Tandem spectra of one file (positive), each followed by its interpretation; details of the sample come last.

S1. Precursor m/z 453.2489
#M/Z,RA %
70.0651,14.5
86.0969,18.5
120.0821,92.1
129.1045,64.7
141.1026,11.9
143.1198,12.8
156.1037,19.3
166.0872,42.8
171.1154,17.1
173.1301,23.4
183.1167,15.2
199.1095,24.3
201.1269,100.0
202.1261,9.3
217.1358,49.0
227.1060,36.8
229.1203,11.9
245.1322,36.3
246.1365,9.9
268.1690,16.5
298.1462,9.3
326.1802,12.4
Fragments with one fitting formula: 141.1026 C7H13N2O+, 86.0969 C5H12N+, 70.0651 C4H8N+. RT = 4.1 min

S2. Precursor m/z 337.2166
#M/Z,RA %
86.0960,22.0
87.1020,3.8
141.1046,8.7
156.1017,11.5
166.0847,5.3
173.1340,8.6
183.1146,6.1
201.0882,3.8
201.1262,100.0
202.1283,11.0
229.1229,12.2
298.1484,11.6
Fragments with one fitting formula: 86.0960 C5H12N+. RT = 4.2 min

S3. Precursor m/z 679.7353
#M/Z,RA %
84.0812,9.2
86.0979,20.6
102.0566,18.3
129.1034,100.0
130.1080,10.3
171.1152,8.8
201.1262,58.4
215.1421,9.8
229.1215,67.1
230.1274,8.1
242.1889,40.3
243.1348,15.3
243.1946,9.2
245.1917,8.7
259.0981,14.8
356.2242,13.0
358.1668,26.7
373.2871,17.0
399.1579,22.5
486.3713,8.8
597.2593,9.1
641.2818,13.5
Fragments with one fitting formula: 84.0812 C5H10N+. RT = 4.2 min

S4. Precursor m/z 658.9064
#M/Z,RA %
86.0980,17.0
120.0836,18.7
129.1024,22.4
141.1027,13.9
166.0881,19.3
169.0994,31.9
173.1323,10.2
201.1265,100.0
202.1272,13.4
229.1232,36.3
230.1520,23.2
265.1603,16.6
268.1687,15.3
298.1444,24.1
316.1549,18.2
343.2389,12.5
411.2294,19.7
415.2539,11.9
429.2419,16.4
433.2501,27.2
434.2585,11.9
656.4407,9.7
Fragments with one fitting formula: 173.1323 C13H17+, 141.1027 C7H13N2O+. RT = 4.4 min

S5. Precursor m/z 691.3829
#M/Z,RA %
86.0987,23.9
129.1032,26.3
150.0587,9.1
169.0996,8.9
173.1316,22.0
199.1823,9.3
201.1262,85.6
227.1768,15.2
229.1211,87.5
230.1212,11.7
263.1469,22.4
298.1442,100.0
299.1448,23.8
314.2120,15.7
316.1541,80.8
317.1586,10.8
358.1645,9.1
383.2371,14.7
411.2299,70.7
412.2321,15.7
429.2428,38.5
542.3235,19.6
Fragments with one fitting formula: 173.1316 C13H17+. RT = 4.0 min

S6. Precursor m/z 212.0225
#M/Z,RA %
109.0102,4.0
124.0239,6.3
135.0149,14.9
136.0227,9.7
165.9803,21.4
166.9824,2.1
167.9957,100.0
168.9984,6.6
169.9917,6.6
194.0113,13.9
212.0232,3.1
Mass differences fit H2O to 194.0113, C2H6O to 165.9803. Ranked ion formulas (unconfirmed): C5H10NO6S+ (74% of fragment height). Assuming C5H10NO6S+: fragments: 194.0113 C5H8NO5S+, 167.9957 C3H6NO5S+, 165.9803 C3H4NO5S+, 136.0227 C3H6NO5+, 124.0239 C2H6NO5+. RT = 4.3 min

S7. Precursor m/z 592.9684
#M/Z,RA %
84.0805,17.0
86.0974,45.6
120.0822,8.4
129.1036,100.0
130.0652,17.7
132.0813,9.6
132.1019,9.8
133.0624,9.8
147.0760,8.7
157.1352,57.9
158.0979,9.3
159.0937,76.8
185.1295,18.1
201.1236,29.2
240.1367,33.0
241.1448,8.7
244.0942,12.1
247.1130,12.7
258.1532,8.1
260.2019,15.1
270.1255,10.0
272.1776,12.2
Fragments with one fitting formula: 132.1019 C6H14NO2+, 132.0813 C9H10N+, 130.0652 C9H8N+, 84.0805 C5H10N+. RT = 3.9 min

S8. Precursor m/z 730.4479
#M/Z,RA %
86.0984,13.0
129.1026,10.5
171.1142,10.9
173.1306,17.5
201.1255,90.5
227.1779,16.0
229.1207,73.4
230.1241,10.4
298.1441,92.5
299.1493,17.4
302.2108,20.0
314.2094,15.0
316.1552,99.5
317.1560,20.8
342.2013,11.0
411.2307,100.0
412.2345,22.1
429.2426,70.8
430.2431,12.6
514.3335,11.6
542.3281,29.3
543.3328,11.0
No annotation. RT = 4.2 min

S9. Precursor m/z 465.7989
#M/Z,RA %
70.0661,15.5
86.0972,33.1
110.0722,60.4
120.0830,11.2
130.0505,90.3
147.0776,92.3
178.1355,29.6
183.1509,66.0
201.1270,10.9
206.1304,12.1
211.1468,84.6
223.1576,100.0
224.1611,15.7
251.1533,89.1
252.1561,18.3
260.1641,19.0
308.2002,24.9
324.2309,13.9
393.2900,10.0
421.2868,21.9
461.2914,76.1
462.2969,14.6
No confident match or formula. RT = 3.9 min

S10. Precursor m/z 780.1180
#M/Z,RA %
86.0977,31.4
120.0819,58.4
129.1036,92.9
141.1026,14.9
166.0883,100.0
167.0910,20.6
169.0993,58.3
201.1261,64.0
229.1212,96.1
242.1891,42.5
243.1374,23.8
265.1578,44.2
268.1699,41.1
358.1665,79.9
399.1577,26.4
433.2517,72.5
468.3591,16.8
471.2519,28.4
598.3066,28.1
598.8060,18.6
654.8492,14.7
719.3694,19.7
Fragments with one fitting formula: 141.1026 C7H13N2O+. RT = 4.3 min

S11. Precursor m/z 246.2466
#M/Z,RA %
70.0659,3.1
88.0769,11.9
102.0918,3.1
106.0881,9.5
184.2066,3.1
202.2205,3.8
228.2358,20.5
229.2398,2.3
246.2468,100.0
Mass differences fit H2O to 228.2358. RT = 4.5 min

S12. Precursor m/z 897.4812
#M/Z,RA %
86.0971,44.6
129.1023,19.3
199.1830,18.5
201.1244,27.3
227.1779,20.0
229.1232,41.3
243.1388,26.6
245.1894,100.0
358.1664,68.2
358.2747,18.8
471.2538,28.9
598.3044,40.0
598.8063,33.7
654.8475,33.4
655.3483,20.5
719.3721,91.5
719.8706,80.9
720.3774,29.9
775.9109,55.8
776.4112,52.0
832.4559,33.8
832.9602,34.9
Fragments with one fitting formula: 86.0971 C5H12N+. RT = 4.1 min

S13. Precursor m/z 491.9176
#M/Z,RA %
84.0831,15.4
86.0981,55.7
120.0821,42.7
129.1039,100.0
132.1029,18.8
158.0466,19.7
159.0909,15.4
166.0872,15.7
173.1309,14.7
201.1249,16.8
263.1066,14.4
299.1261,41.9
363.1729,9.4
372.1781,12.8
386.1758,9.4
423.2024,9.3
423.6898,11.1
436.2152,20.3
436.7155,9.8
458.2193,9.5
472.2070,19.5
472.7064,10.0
Fragments with one fitting formula: 159.0909 C10H11N2+. RT = 4.0 min

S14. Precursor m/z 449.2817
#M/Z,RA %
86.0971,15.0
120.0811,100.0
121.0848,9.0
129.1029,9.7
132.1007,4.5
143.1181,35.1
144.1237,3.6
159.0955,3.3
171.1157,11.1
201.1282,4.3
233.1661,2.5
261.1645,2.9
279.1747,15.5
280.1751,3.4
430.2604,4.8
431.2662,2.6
Fragments with one fitting formula: 171.1157 C13H15+, 143.1181 C7H15N2O+, 120.0811 C8H10N+, 86.0971 C5H12N+. RT = 3.9 min

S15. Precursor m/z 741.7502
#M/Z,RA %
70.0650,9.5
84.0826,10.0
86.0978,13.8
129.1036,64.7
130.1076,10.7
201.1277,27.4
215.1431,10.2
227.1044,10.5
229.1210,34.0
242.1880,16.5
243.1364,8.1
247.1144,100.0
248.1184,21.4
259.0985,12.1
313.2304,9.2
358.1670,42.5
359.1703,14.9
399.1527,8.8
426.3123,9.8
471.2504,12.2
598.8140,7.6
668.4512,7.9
Fragments with one fitting formula: 70.0650 C4H8N+. RT = 4.2 min

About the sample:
Species: Homo sapiens
MS platform: maXis
Preparation in this study: Milk extracted with ethanol; C18 reversed-phase UPLC on a Bruker maXis Impact, positive mode LC-MS/MS.
Study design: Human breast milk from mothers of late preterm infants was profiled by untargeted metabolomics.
Sample: extract: ethanol; material: breast milk; method: C18 RP-UPLC, positive mode, Bruker maXis Impact; clinical group: healthy
Keywords: SEED, untargeted metabolomics, human breast milk
